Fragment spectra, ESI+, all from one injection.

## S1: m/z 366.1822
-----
72.0811 [9] [C4H10N+]
84.0809 [26] [C5H10N+]
86.0965 [15] [C5H12N+]
120.0810 [29] [C8H10N+]
126.0916 [7] [C7H12NO+]
130.0868 [9] [C6H12NO2+]
195.0920 [38] [C13H11N2+]
219.1500 [10] [C13H19N2O+]
269.1898 [8]
366.1814 [100] [C21H24N3O3+ precursor]
-----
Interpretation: Ion C21H24N3O3+, likely [M+H]+ of C21H23N3O3; structure open. This scan alone may not settle the call. Elutes at 2.7 min.
Ranked candidates for C21H23N3O3 [M+H]+: CC(=O)NC(CCCCNc1c2ccccc2nc2ccccc12)C(=O)O (in silico): 0.14 | other: 0.86

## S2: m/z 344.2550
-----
72.0811 [30] [C4H10N+]
86.0965 [100] [C5H12N+]
87.0999 [9]
89.0598 [5]
91.8894 [7]
185.1653 [70] [C10H21N2O+]
186.1683 [6]
187.1447 [7] [C9H19N2O2+]
199.1807 [6] [C11H23N2O+]
213.1599 [21] [C11H21N2O2+]
-----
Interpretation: Tentatively Val-Leu-Ile, CCC(C)C(NC(=O)C(CC(C)C)NC(=O)C(N)C(C)C)C(=O)O or a related isomer (C17H33N3O4, [M+H]+). Elutes at 2.6 min.
Ranked candidates for C17H33N3O4 [M+H]+: Val-Ile-Ile, CCC(C)C(NC(=O)C(NC(=O)C(N)C(C)C)C(C)CC)C(=O)O: 0.06 | Val-Ile-Leu, CCC(C)C(NC(=O)C(N)C(C)C)C(=O)NC(CC(C)C)C(=O)O: 0.04 | Val-Leu-Ile, CCC(C)C(NC(=O)C(CC(C)C)NC(=O)C(N)C(C)C)C(=O)O: 0.03 | other: 0.87

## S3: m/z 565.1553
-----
70.0655 [10]
89.0598 [35] [C4H9O2+]
133.0860 [18] [C6H13O3+]
171.0807 [11] [C12H11O+]
227.1430 [100] [C16H19O+]
228.1461 [10]
273.1484 [81] [C17H21O3+]
274.1530 [11]
327.1262 [13]
373.1321 [10]
-----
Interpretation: Ion formula probably C26H29O14+. This scan alone may not settle the call. Elutes at 2.7 min.
Ranked candidates for C26H28O14 [M+H]+: Schaftoside, O=c1cc(-c2ccc(O)cc2)oc2c(C3OCC(O)C(O)C3O)c(O)c(C3OC(CO)C(O)C(O)C3O)c(O)c12: 0.14 | Isoschaftoside, O=c1cc(-c2ccc(O)cc2)oc2c(C3OC(CO)C(O)C(O)C3O)c(O)c(C3OCC(O)C(O)C3O)c(O)c12: 0.03 | other: 0.83

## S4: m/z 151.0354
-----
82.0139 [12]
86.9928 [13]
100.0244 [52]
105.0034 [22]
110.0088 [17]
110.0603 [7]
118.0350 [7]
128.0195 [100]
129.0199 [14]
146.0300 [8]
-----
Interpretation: Reads as magnesium adduct ion (MgC5H7N2O2+). Elutes at 2.6 min.

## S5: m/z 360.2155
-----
72.0811 [43] [C4H10N+]
86.0965 [100] [C5H12N+]
102.0553 [10] [C4H8NO2+]
109.1014 [27] [C8H13+]
183.1137 [11] [C9H15N2O2+]
201.1237 [31] [C9H17N2O3+]
215.1397 [14] [C10H19N2O3+]
229.1181 [27] [C10H17N2O4+]
243.1335 [17] [C11H19N2O4+]
316.2128 [12]
-----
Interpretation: Tentatively Ile-Glu-Val, CCC(C)C(N)C(=O)NC(CCC(=O)O)C(=O)NC(C(=O)O)C(C)C or a related isomer (C16H29N3O6, [M+H]+). Elutes at 2.3 min.
Ranked candidates for C16H29N3O6 [M+H]+: Ile-Glu-Val, CCC(C)C(N)C(=O)NC(CCC(=O)O)C(=O)NC(C(=O)O)C(C)C: 0.43 | Leu-Glu-Val, CC(C)CC(N)C(=O)NC(CCC(=O)O)C(=O)NC(C(=O)O)C(C)C: 0.09 | other: 0.48

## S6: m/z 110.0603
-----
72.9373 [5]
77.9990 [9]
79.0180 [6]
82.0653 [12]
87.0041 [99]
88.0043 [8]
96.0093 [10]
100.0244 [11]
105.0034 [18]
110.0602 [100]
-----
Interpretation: The ion is C6H8NO+. This scan alone may not settle the call. Much of the strong signal is not assigned to this ion. Elutes at 2.5 min.

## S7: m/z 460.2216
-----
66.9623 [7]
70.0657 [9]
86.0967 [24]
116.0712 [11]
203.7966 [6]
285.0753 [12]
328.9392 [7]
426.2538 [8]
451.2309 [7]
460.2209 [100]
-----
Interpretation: The ion is C25H31N3NaO4+. Another ion of the same compound would help confirm this. Elutes at 2.8 min.

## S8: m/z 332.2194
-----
70.0656 [9] [C4H8N+]
72.0811 [11] [C4H10N+]
86.0965 [71] [C5H12N+]
87.0555 [16] [C3H7N2O+]
128.1075 [9] [C7H14NO+]
132.1021 [19] [C6H14NO2+]
173.1287 [100] [C8H17N2O2+]
174.1325 [7]
185.1658 [8] [C10H21N2O+]
201.1240 [32] [C9H17N2O3+]
-----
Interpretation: Tentatively Ser-Ile-Leu, CCC(C)C(NC(=O)C(N)CO)C(=O)NC(CC(C)C)C(=O)O or a related isomer (C15H29N3O5, [M+H]+). Elutes at 2.5 min.
Ranked candidates for C15H29N3O5 [M+H]+: Ser-Ile-Ile, CCC(C)C(NC(=O)C(NC(=O)C(N)CO)C(C)CC)C(=O)O: 0.16 | Ser-Ile-Leu, CCC(C)C(NC(=O)C(N)CO)C(=O)NC(CC(C)C)C(=O)O: 0.10 | Ser-Leu-Leu, CC(C)CC(NC(=O)C(CC(C)C)NC(=O)C(N)CO)C(=O)O: 0.04 | Ser-Leu-Ile, CCC(C)C(NC(=O)C(CC(C)C)NC(=O)C(N)CO)C(=O)O: 0.04 | other: 0.66

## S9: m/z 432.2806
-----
70.0655 [6]
84.0809 [6]
86.0966 [18]
87.0441 [4]
89.0598 [100] [C4H9O2+ (*CCOCCO)]
90.0632 [4]
133.0862 [50] [C6H13O3+ (*CCOCCOCCO)]
134.0898 [4]
177.1124 [12] [C8H17O4+ (*CCOCCOCCOCCO)]
415.2541 [8] [C18H39O10+ loss of NH3]
-----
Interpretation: [M+NH4]+ of C18H38O10, probably Nonaethylene glycol, OCCOCCOCCOCCOCCOCCOCCOCCOCCO. Class: Organooxygen compounds. Elutes at 2.5 min.
Ranked candidates for C18H38O10 [M+NH4]+: Nonaethylene glycol, OCCOCCOCCOCCOCCOCCOCCOCCOCCO: 0.85 | other: 0.15

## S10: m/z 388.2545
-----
70.0656 [7]
72.0810 [7]
84.0810 [10]
86.0965 [18]
89.0598 [100] [C4H9O2+ (*CCOCCO)]
90.0631 [6]
116.0707 [6]
133.0862 [49] [C6H13O3+ (*CCOCCOCCO)]
177.1124 [11] [C8H17O4+ (*CCOCCOCCOCCO)]
371.2280 [13] [C16H35O9+ loss of NH3]
-----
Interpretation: [M+NH4]+ of C16H34O9, probably Octaethylene glycol, OCCOCCOCCOCCOCCOCCOCCOCCO. Elutes at 2.4 min.
Ranked candidates for C16H34O9 [M+NH4]+: Octaethylene glycol, OCCOCCOCCOCCOCCOCCOCCOCCO: 0.88 | other: 0.12

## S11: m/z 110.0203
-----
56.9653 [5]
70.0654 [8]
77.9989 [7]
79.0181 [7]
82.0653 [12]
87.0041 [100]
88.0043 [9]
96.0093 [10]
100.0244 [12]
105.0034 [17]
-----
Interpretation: Reads as magnesium adduct ion (MgC2H4N3O+). Elutes at 2.7 min.

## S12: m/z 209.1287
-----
69.0702 [16] [C5H9+]
80.9480 [20]
87.0442 [21] [C4H7O2+]
113.0712 [30] [C5H9N2O+ loss of C6H8O]
124.1124 [21] [C8H14N+ loss of C3H3NO2]
149.0598 [15] [C9H9O2+ loss of C2H8N2]
153.1389 [100] [C9H17N2+ loss of C2O2]
154.1423 [12]
181.1338 [80] [C10H17N2O+ loss of CO]
192.1022 [12] [C11H14NO2+ loss of NH3]
-----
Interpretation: Ion formula probably C11H17N2O2+. Elutes at 2.3 min.

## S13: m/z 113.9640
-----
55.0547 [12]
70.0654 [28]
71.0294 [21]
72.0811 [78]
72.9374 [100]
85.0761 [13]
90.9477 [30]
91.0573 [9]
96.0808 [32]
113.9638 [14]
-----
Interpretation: Reads as iron adduct ion (FeC2H4NO+). This scan alone may not settle the call. Elutes at 2.3 min.

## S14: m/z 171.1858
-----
72.0447 [9]
72.0811 [10] [C4H10N+ loss of C6H13N]
89.0710 [9]
100.1122 [100] [C6H14N+ loss of C4H9N]
113.1075 [17] [C6H13N2+ loss of C4H10]
130.9668 [19]
142.1468 [50]
148.9773 [26]
149.9406 [13]
171.1858 [12] [C10H23N2+ precursor]
-----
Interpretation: Ion C10H23N2+, likely [M+H]+ of C10H22N2; structure open. Elutes at 2.3 min.
Ranked candidates for C10H22N2 [M+H]+: N,N,N',N'-tetraethylethene-1,2-diamine, CCN(C=CN(CC)CC)CC: 0.17 | other: 0.83

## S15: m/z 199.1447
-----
72.0811 [100] [C4H10N+]
106.9922 [14]
125.0029 [15]
128.9511 [25]
131.9746 [11]
146.9616 [8]
158.0029 [13]
158.9614 [9]
172.0759 [12]
172.1334 [20] [C9H18NO2+ loss of HCN]
-----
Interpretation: Ion formula probably C10H19N2O2+. Elutes at 2.7 min.

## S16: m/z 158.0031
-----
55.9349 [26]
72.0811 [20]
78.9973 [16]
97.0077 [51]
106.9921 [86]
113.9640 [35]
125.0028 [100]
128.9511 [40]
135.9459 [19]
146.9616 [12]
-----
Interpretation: No annotation. Elutes at 2.8 min.

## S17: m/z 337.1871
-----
84.0810 [10] [C5H10N+]
114.1028 [23] [C5H12N3+]
131.1297 [11] [C5H15N4+]
147.0443 [16] [C9H7O2+]
151.0391 [57] [C8H7O3+]
175.0392 [31] [C10H7O3+]
189.1237 [15] [C8H17N2O3+]
207.0655 [100] [C11H11O4+]
208.0687 [13]
337.1870 [78] [C16H25N4O4+ precursor]
-----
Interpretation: [M+H]+ of C16H24N4O4; probably Sinapoylagmatine, COc1cc(C=CC(=O)NCCCCN=C(N)N)cc(OC)c1O or a near isomer. Elutes at 2.4 min.
Ranked candidates for C16H24N4O4 [M+H]+: Sinapoylagmatine, COc1cc(C=CC(=O)NCCCCN=C(N)N)cc(OC)c1O: 0.41 | other: 0.59

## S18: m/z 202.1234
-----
91.8900 [4]
109.0650 [4] [C7H9O+ loss of C6H7N]
112.1122 [6]
129.1388 [7]
132.9697 [6]
149.0960 [4] [C10H13O+ loss of C3H3N]
167.1065 [7]
174.0915 [28] [C11H12NO+ loss of C2H4]
185.1176 [4]
202.1231 [100] [C13H16NO+ precursor]
-----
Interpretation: The ion is C13H16NO+. This scan alone may not settle the call. Elutes at 2.8 min.
Ranked candidates: 6-ethoxy-2,4-dimethylquinoline, CCOc1ccc2nc(C)cc(C)c2c1 as [M+H]+: 0.28 | 6-ethoxy-1,2-dimethylquinolin-1-ium, CCOc1ccc2c(ccc(C)[n+]2C)c1 as [M]+: 0.03 | other: 0.69

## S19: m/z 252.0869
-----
87.0442 [9] [C4H7O2+]
107.0854 [8] [C8H11+]
118.0654 [9] [C8H8N+]
120.0810 [87] [C8H10N+ phenylalanine immonium]
146.0600 [9] [C9H8NO+]
170.1574 [7]
188.0707 [37] [C11H10NO2+ loss of CH2O2 + H2O]
206.0815 [100] [C11H12NO3+ loss of CH2O2]
207.0859 [8]
222.0215 [7]
-----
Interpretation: [M+H]+ of C12H13NO5, probably n-carboxyacetyl-d-phenylalanine, O=C(O)CC(=O)NC(Cc1ccccc1)C(=O)O. Class: Carboxylic acids and derivatives. Elutes at 2.6 min.
Ranked candidates for C12H13NO5 [M+H]+: n-carboxyacetyl-d-phenylalanine, O=C(O)CC(=O)NC(Cc1ccccc1)C(=O)O: 0.73 | other: 0.27

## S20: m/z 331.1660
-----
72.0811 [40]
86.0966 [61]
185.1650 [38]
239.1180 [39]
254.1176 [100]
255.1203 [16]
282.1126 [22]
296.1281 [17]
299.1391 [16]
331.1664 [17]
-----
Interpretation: Losses from the precursor: CH4O to 299.1391, H2O + NH3 to 296.1281. Ranked ion formulas (unconfirmed): C18H23N2O4+ (score 0.50, explains 75%). If right, neutral C18H22N2O4, [M+H]+. Assuming C18H23N2O4+: main product ions: 299.1391 C17H19N2O3+, 296.1281 C18H18NO3+, 282.1126 C17H16NO3+, 254.1176 C16H16NO2+, 239.1180 C15H15N2O+, 86.0966 C5H12N+, 72.0811 C4H10N+. Elutes at 2.4 min.

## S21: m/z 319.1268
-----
74.9599 [4]
78.0491 [5]
80.9268 [4]
82.0056 [4] [C4H2O2+•]
84.0809 [13] [C5H10N+]
86.0967 [9] [C5H12N+]
139.8689 [4]
230.7776 [5]
231.1100 [23] [C11H16N2NaO2+ loss of C3H4O3]
319.1264 [100] [C14H20N2NaO5+ precursor]
-----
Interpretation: Ion formula probably C14H20N2NaO5+. This scan alone may not settle the call. Elutes at 2.6 min.

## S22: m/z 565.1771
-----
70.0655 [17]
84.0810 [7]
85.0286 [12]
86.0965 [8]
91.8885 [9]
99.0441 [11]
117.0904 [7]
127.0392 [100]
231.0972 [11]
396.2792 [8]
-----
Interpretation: By mass alone: 127.0392 C6H7O3+, 99.0441 C5H7O2+, 86.0965 C5H12N+, 85.0286 C4H5O2+, 84.0810 C5H10N+, 70.0655 C4H8N+. Possible markers: 70.0655 (proline immonium). Elutes at 2.3 min.

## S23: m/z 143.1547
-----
72.0811 [18] [C4H10N+ loss of C4H9N]
84.9598 [84]
85.0761 [10] [C4H9N2+ loss of C4H10]
100.1121 [61] [C6H14N+ loss of C2H5N]
102.9703 [17]
114.1154 [100]
115.1187 [8]
120.0238 [28]
122.0195 [7]
143.1545 [14] [C8H19N2+ precursor]
-----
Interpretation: Ion C8H19N2+, likely [M+H]+ of C8H18N2; structure open. Elutes at 2.5 min.

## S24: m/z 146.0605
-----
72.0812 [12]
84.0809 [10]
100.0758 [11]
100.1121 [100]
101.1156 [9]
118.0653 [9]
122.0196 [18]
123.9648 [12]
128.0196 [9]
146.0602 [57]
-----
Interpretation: The ion is C9H8NO+. This scan alone may not settle the call. Much of the strong signal is not assigned to this ion. Elutes at 2.4 min.

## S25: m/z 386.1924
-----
70.0655 [100] [C4H8N+]
72.0811 [13] [C4H10N+]
86.0966 [49] [C5H12N+]
116.0709 [16] [C5H10NO2+]
188.0710 [8] [C11H10NO2+]
206.0814 [16] [C11H12NO3+]
207.0657 [9] [C11H11O4+]
215.1388 [13] [C10H19N2O3+]
228.0873 [7] [C10H14NO5+]
229.1553 [13] [C11H21N2O3+]
-----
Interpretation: Ion formula probably C17H28N3O7+. Another ion of the same compound would help confirm this. Elutes at 2.5 min.

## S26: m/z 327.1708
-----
70.0654 [29] [C4H8N+]
72.0812 [12] [C4H10N+]
84.0809 [44] [C5H10N+]
86.0966 [16] [C5H12N+]
116.0709 [11] [C5H10NO2+]
130.0866 [13] [C6H12NO2+]
155.1180 [11] [C8H15N2O+]
156.0811 [21] [C11H10N+]
229.1548 [27]
327.1703 [100] [C19H23N2O3+ precursor]
-----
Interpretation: Ion formula probably C19H23N2O3+. Another ion of the same compound would help confirm this. Elutes at 2.3 min.

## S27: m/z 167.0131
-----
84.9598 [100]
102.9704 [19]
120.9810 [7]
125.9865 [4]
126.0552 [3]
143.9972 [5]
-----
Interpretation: Reads as inorganic or metal-containing ion. Elutes at 2.5 min.

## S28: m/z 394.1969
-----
84.0809 [10] [C5H10N+]
86.0965 [100] [C5H12N+]
120.0812 [24] [C8H10N+]
123.1170 [11] [C9H15+]
165.1275 [15] [C11H17O+]
166.0865 [23] [C9H12NO2+]
183.1132 [20] [C9H15N2O2+]
201.1239 [22] [C9H17N2O3+]
229.1186 [28] [C10H17N2O4+]
281.1136 [17] [C13H17N2O5+]
-----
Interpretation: Ion C19H28N3O6+, likely [M+H]+ of C19H27N3O6; structure open. Elutes at 2.7 min.
Ranked candidates for C19H27N3O6 [M+H]+: Ile-Asp-Phe, CCC(C)C(N)C(=O)NC(CC(=O)O)C(=O)NC(Cc1ccccc1)C(=O)O: 0.30 | Leu-Asp-Phe, CC(C)CC(N)C(=O)NC(CC(=O)O)C(=O)NC(Cc1ccccc1)C(=O)O: 0.12 | other: 0.58

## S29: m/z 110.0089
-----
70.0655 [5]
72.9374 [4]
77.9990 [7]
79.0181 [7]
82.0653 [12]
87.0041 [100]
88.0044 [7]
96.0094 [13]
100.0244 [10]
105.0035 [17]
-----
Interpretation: Reads as magnesium adduct ion (MgC3H4NO2+). Elutes at 2.5 min.

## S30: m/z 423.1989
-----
84.0809 [100] [C5H10N+]
95.0856 [19] [C7H11+]
123.0806 [77] [C8H11O+]
129.1025 [23] [C6H13N2O+]
187.0791 [43] [C9H15O2S+]
235.0819 [59] [C10H19O2S2+]
254.1570 [40] [C14H24NOS+]
318.1555 [41] [C15H28NO2S2+]
359.2003 [21] [C17H31N2O4S+ loss of CH4OS]
423.1981 [20] [C18H35N2O5S2+ precursor]
-----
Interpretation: Ion C18H35N2O5S2+, likely [M+H]+ of C18H34N2O5S2; structure open. Elutes at 2.7 min.

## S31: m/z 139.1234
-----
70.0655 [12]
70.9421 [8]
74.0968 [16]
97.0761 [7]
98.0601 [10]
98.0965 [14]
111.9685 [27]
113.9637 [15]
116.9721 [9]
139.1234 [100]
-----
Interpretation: Ion formula probably C8H15N2+. The call may need more than this one scan. Elutes at 2.6 min.

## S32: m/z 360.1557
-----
70.0291 [100] [C3H4NO+]
70.0655 [33] [C4H8N+]
86.0965 [53] [C5H12N+]
116.0707 [39] [C5H10NO2+]
120.0809 [26] [C8H10N+]
172.0759 [23] [C11H10NO+]
189.1025 [61] [C11H13N2O+]
200.1398 [27]
217.0968 [41] [C12H13N2O2+]
245.0920 [53] [C13H13N2O3+]
-----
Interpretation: Ion formula probably C18H22N3O5+. Another ion of the same compound would help confirm this. Elutes at 2.4 min.

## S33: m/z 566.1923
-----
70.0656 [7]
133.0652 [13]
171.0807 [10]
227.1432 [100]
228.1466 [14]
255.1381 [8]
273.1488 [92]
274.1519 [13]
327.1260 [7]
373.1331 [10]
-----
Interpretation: By mass alone: 70.0656 C4H8N+. Ranked ion formulas (unconfirmed): C32H28N3O7+ (score 0.12, explains 89%). Elutes at 2.7 min.

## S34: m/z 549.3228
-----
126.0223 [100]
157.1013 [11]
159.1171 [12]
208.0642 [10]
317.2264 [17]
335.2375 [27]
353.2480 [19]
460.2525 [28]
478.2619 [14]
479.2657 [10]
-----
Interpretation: By mass alone: 159.1171 C12H15+, 157.1013 C12H13+. Ranked ion formulas (unconfirmed): C26H49N2O8S+ (score 0.13, explains 92%). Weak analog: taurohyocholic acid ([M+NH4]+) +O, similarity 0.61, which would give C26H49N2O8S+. Elutes at 2.8 min.

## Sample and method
Species: Mus musculus
Mass spectrometer: Q Exactive
Material: feces
Treatment: mono-colonized with Enterococcus faecium
Study: Mono-Colonized GF Reporter Mice
